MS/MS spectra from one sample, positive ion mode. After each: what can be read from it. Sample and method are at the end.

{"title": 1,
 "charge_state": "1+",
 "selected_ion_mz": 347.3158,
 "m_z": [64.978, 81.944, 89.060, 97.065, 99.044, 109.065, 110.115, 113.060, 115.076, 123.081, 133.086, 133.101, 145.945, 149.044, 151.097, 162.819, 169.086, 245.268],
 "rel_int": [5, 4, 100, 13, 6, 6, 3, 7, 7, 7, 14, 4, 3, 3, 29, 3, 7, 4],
 "ann": ["", "", "", "C6H9O+", "C5H7O2+", "C7H9O+", "", "C6H9O2+", "C6H11O2+", "C8H11O+", "", "", "", "", "C6H15O4+", "", "", ""]}
-> Tentatively 2-[2-(2-tetradecoxyethoxy)ethoxy]ethanol, CCCCCCCCCCCCCCOCCOCCOCCO or a related isomer (C20H42O4, [M+H]+). Estimated probability 0.55. It comes off at 7.1 min.
Ranked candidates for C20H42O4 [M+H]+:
  2-[2-(2-tetradecoxyethoxy)ethoxy]ethanol, CCCCCCCCCCCCCCOCCOCCOCCO (0.55)
  other (0.45)

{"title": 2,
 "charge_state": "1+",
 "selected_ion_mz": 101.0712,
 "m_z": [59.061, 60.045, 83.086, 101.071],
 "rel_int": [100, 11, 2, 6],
 "ann": ["C2H7N2+ loss of C2H2O", "C2H6NO+ loss of C2H3N", "", "C4H9N2O+ precursor"]}
-> Likely formula C4H8N2O ([M+H]+, ion C4H9N2O+). Estimated probability 0.88. It comes off at 7.5 min.
Ranked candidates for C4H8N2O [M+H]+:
  N-(1-aminoethylidene)acetamide, CC(=O)N=C(C)N (0.06)
  N'-ethenylacetohydrazide, C=CNNC(C)=O (0.05)
  other (0.89)

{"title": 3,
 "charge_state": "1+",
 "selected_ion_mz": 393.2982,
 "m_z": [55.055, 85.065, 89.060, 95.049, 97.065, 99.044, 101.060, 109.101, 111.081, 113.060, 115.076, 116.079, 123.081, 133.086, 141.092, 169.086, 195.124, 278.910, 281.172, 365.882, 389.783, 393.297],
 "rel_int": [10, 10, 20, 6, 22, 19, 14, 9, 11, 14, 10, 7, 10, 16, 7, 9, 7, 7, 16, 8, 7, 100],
 "ann": ["C4H7+", "C5H9O+", "", "C6H7O+", "C6H9O+", "C5H7O2+", "C5H9O2+", "C8H13+", "C7H11O+", "C6H9O2+", "C6H11O2+", "", "C8H11O+", "", "C8H13O2+", "C9H13O3+", "", "", "C14H26NaO4+", "", "", "C22H42NaO4+ precursor"]}
-> Likely Di(2-ethylhexyl) adipate, CCCCC(CC)COC(=O)CCCCC(=O)OCC(CC)CCCC (C22H42O4, [M+Na]+). Likely class: Fatty Acyls. A better scan would help confirm this. Estimated probability 0.72. It comes off at 8.1 min.
Ranked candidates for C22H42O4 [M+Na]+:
  Di(2-ethylhexyl) adipate, CCCCC(CC)COC(=O)CCCCC(=O)OCC(CC)CCCC (0.72)
  Dioctyl adipate, CCCCCCCCOC(=O)CCCCC(=O)OCCCCCCCC (0.07)
  bis(6-methylheptyl) hexanedioate, CC(C)CCCCCOC(=O)CCCCC(=O)OCCCCCC(C)C (0.04)
  other (0.17)

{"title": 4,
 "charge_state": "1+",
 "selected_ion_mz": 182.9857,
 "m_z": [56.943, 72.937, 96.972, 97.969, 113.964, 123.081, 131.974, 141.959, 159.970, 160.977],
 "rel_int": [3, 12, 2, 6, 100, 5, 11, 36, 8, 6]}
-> Reads as inorganic or metal-containing ion. Estimated probability 0.80. It comes off at 7.4 min.

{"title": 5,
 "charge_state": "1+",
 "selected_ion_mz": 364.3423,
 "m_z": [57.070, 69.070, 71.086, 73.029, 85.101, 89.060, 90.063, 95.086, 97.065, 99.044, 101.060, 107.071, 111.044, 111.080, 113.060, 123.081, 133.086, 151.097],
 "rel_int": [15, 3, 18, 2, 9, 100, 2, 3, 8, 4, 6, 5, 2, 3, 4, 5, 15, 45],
 "ann": ["C4H9+", "", "C5H11+", "", "C6H13+", "", "", "", "C6H9O+", "", "C5H9O2+", "C4H11O3+", "", "", "", "C8H11O+", "", "C6H15O4+"]}
-> Tentatively 2-[2-(2-tetradecoxyethoxy)ethoxy]ethanol, CCCCCCCCCCCCCCOCCOCCOCCO or a related isomer (C20H42O4, [M+NH4]+). Estimated probability 0.62. It comes off at 7.2 min.
Ranked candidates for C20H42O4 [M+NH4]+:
  2-[2-(2-tetradecoxyethoxy)ethoxy]ethanol, CCCCCCCCCCCCCCOCCOCCOCCO (0.62)
  other (0.38)

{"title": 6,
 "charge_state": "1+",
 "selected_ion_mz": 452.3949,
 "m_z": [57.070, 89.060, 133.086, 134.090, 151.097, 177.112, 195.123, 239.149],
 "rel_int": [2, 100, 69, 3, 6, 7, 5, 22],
 "ann": ["", "", "", "", "C6H15O4+", "", "C8H19O5+", "C10H23O6+"]}
-> [M+NH4]+ of C24H50O6; probably CCCCCCCCCCCCCCOCCOCCOCCOCCOCCO or a near isomer. Estimated probability 0.74. It comes off at 7.1 min.
Ranked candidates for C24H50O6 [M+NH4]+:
  CCCCCCCCCCCCCCOCCOCCOCCOCCOCCO (0.74)
  other (0.26)

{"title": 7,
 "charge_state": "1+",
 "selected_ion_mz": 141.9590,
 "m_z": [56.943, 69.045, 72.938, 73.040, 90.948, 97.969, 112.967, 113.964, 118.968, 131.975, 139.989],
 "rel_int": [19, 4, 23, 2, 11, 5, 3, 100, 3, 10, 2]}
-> Reads as inorganic or metal-containing ion. Estimated probability 0.80. It comes off at 7.4 min.

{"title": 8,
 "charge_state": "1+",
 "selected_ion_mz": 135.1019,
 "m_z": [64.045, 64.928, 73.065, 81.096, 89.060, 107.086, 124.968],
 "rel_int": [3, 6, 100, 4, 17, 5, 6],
 "ann": ["", "", "C4H9O+ loss of C2H6O2", "", "C4H9O2+ loss of C2H6O", "", ""]}
-> Tentatively 2-(2-Ethoxyethoxy)ethanol, CCOCCOCCO or a related isomer (C6H14O3, [M+H]+). Estimated probability 0.52. It comes off at 7.3 min.
Ranked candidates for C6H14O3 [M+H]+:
  2-(2-Ethoxyethoxy)ethanol, CCOCCOCCO (0.47)
  other (0.53)

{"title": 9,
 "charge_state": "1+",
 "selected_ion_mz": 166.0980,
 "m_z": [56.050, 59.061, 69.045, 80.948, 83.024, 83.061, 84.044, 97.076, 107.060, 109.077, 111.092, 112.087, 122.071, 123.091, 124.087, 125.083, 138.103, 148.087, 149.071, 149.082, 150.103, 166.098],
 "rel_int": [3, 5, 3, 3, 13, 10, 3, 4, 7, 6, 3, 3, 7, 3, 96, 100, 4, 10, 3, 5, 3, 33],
 "ann": ["", "C2H7N2+", "", "", "C3H3N2O+ loss of C5H9N", "C4H7N2+ loss of C4H5NO", "", "", "C6H7N2+ loss of C2H5NO", "C6H9N2+ loss of C2H3NO", "", "", "C6H8N3+ loss of C2H4O", "", "C6H10N3+ loss of C2H2O", "", "C7H12N3+ loss of CO", "C8H10N3+ loss of H2O", "", "", "", "C8H12N3O+ precursor"]}
-> Likely formula C8H11N3O ([M+H]+, ion C8H12N3O+). Estimated probability 0.87. It comes off at 8.3 min.
Ranked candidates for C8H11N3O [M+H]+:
  N-(2,5-dimethylpyrimidin-4-yl)acetamide, CC(=O)Nc1nc(C)ncc1C (in silico) (0.09)
  CC(=O)Nc1cnc(C)nc1C (in silico) (0.04)
  CC(=O)Nc1nc(C)cnc1C (in silico) (0.04)
  other (0.83)

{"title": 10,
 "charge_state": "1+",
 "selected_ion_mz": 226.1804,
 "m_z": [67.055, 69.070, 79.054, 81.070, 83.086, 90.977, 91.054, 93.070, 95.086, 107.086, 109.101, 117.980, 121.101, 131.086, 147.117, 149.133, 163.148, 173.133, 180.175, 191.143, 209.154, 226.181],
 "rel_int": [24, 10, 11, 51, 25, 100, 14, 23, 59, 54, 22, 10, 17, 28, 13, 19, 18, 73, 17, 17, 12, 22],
 "ann": ["C5H7+", "C5H9+", "C6H7+", "C6H9+", "C6H11+", "", "C7H7+", "C7H9+", "C7H11+", "C8H11+", "C8H13+", "", "C9H13+", "C10H11+ loss of C3H13NO2", "C11H15+ loss of C2H9NO2", "C11H17+ loss of C2H7NO2", "C12H19+ loss of CH5NO2", "C13H17+ loss of 2 H2O + NH3", "C12H22N+ loss of CH2O2", "C13H19O+ loss of H2O + NH3", "C13H21O2+ loss of NH3", "C13H24NO2+ precursor"]}
-> Composition C13H24NO2+; not identified further. Estimated probability 1.00. It comes off at 7.4 min.

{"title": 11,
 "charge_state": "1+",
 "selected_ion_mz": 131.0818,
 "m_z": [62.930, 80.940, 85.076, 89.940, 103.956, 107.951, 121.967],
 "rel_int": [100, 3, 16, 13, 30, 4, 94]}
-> Ion formula probably C5H11N2O2+. Some main peaks are unassigned, so the spectrum may be mixed. It comes off at 8.2 min.

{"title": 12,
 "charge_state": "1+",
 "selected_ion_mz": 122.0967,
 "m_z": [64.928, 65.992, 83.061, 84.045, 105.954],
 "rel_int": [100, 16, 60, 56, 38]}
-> Ion formula probably C8H12N+. A better scan would help confirm this. Some main peaks are unassigned, so the spectrum may be mixed. It comes off at 7.3 min.

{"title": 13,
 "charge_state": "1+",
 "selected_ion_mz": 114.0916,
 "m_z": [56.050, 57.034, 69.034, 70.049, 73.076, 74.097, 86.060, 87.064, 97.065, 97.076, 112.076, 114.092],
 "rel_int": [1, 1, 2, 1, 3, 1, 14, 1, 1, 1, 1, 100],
 "ann": ["C3H6N+ loss of C3H6O", "", "C4H5O+ loss of C2H7N", "", "", "", "C4H8NO+ loss of C2H4", "", "C6H9O+ loss of NH3", "", "", "C6H12NO+ precursor"]}
-> Likely 1-Ethyl-2-pyrrolidinone, CCN1CCCC1=O (C6H11NO, [M+H]+). Estimated probability 0.73. It comes off at 8.0 min.
Ranked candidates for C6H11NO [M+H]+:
  1-Ethyl-2-pyrrolidinone, CCN1CCCC1=O (0.73)
  other (0.27)

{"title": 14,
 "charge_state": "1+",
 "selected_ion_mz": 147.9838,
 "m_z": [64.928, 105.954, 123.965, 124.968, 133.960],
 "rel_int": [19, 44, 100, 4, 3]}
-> Reads as inorganic or metal-containing ion. Estimated probability 0.80. It comes off at 7.9 min.

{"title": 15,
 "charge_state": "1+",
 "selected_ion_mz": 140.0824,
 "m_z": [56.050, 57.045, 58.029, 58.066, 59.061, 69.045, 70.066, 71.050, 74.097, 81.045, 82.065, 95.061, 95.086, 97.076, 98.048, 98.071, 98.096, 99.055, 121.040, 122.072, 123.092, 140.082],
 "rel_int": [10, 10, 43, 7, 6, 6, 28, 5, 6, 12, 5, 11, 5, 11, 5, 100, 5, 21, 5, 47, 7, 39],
 "ann": ["C3H6N+ loss of C3H4N2O", "C2H5N2+ loss of C4H5NO", "C2H4NO+ loss of C4H6N2", "C3H8N+ loss of C3H2N2O", "C2H7N2+ loss of C4H3NO", "C3H5N2+ loss of C3H5NO", "C4H8N+ loss of C2H2N2O", "C4H7O+ loss of C2H3N3", "", "C4H5N2+ loss of C2H5NO", "C5H8N+ loss of CH2N2O", "C5H7N2+ loss of CH3NO", "", "C5H9N2+ loss of HNCO", "", "C4H8N3+ loss of C2H2O", "", "C4H7N2O+ loss of C2H3N", "", "C6H8N3+ loss of H2O", "", "C6H10N3O+ precursor"]}
-> Likely formula C6H9N3O ([M+H]+, ion C6H10N3O+). Estimated probability 0.83. It comes off at 8.2 min.

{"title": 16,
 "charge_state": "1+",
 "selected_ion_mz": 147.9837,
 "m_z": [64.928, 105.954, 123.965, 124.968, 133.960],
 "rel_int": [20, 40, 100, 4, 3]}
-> Reads as inorganic or metal-containing ion. Estimated probability 0.80. It comes off at 8.4 min.

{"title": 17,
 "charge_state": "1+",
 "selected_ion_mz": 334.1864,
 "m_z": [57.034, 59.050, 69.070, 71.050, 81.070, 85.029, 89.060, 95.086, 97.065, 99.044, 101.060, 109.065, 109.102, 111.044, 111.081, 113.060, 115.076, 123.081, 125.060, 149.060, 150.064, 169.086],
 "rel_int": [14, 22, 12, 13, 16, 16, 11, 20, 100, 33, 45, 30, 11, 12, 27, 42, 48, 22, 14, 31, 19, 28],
 "ann": ["C3H5O+", "C3H7O+", "C5H9+", "C4H7O+", "C6H9+", "C4H5O2+", "C4H9O2+", "C7H11+", "C6H9O+", "C5H7O2+", "C5H9O2+", "C7H9O+", "C8H13+", "C6H7O2+", "C7H11O+", "C6H9O2+", "C6H11O2+", "C8H11O+", "C7H9O2+", "C9H9O2+", "", "C9H13O3+"]}
-> Likely formula C15H24O7 ([M+NH4]+, ion C15H28NO7+). Estimated probability 0.88. It comes off at 8.0 min.
Ranked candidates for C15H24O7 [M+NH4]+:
  CC1(C)OCC(C2OC(C)(C)OC2C2OC(C)(C)OC2=O)O1 (0.11)
  other (0.89)

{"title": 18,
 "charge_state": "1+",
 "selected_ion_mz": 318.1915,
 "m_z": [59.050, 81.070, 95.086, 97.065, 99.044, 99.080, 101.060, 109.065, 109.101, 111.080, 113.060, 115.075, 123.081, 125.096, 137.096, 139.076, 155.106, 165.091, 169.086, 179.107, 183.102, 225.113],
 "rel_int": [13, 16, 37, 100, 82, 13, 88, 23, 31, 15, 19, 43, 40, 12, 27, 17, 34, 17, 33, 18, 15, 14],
 "ann": ["C3H7O+", "C6H9+", "C7H11+", "C6H9O+", "C5H7O2+", "C6H11O+", "C5H9O2+", "C7H9O+", "C8H13+", "C7H11O+", "C6H9O2+", "C6H11O2+", "C8H11O+", "C8H13O+", "C9H13O+", "C8H11O2+", "C9H15O2+", "C10H13O2+", "C9H13O3+", "", "C10H15O3+", "C12H17O4+ loss of C3H11NO2"]}
-> Likely formula C15H24O6 ([M+NH4]+, ion C15H28NO6+). Estimated probability 0.87. It comes off at 8.0 min.
Ranked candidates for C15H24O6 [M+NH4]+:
  CC=COC1C(C2COC(C)(C)O2)OC2OC(C)(C)OC21 (0.11)
  other (0.89)

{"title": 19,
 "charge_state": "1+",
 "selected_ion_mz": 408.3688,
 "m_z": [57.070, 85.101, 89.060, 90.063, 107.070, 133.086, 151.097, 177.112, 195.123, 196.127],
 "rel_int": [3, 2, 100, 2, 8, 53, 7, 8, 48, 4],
 "ann": ["", "", "", "", "C4H11O3+", "", "C6H15O4+", "", "C8H19O5+", ""]}
-> Tentatively 2-[2-[2-(2-tetradecoxyethoxy)ethoxy]ethoxy]ethanol, CCCCCCCCCCCCCCOCCOCCOCCOCCO or a related isomer (C22H46O5, [M+NH4]+). Estimated probability 0.65. It comes off at 7.1 min.
Ranked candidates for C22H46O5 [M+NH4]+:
  2-[2-[2-(2-tetradecoxyethoxy)ethoxy]ethoxy]ethanol, CCCCCCCCCCCCCCOCCOCCOCCOCCO (0.65)
  other (0.35)

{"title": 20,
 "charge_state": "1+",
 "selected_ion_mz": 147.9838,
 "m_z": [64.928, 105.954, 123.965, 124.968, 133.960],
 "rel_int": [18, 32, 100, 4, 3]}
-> Reads as inorganic or metal-containing ion. Estimated probability 0.80. It comes off at 7.1 min.

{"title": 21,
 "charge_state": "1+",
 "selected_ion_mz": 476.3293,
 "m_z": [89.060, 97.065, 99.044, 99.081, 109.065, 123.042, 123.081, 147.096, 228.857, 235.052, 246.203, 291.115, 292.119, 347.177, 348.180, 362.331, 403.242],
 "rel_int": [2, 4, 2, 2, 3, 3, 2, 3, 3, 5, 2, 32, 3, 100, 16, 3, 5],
 "ann": ["", "", "", "", "", "", "", "", "", "C12H12O3P+", "", "C16H20O3P+", "", "C20H28O3P+", "", "", ""]}
-> [M+NH4]+ of C28H43O3P; best candidate, uncertain: bis(2,4-ditert-butylphenyl) hydrogen phosphite, CC(C)(C)c1ccc(OP(O)Oc2ccc(C(C)(C)C)cc2C(C)(C)C)c(C(C)(C)C)c1. Estimated probability 0.56. It comes off at 8.2 min.
Ranked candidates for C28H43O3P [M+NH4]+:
  bis(2,4-ditert-butylphenyl) hydrogen phosphite, CC(C)(C)c1ccc(OP(O)Oc2ccc(C(C)(C)C)cc2C(C)(C)C)c(C(C)(C)C)c1 (0.56)
  other (0.44)

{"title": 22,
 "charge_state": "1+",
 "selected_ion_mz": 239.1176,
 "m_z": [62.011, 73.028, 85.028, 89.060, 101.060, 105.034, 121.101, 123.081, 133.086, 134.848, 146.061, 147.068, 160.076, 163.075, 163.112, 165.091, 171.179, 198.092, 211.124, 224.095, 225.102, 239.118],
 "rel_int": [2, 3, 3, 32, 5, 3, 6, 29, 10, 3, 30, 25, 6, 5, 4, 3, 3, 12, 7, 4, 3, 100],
 "ann": ["", "", "", "", "", "C7H5O+", "", "C8H11O+", "", "", "C9H8NO+ loss of C6H7N", "C9H9NO+•", "C10H10NO+ loss of C5H5N", "", "", "", "", "C13H12NO+ loss of C2H3N", "C14H15N2+ loss of CO", "C14H12N2O+•", "", "C15H15N2O+ precursor"]}
-> Ion formula probably C15H15N2O+. A better scan would help confirm this. Estimated probability 0.85. It comes off at 8.2 min.

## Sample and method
Acquired on: Q Exactive
Sample metadata: method: C18 LC-MS/MS positive mode DDA, Q Exactive; run type: blank
Dataset: phase 3 300 human teeth samples
MassIVE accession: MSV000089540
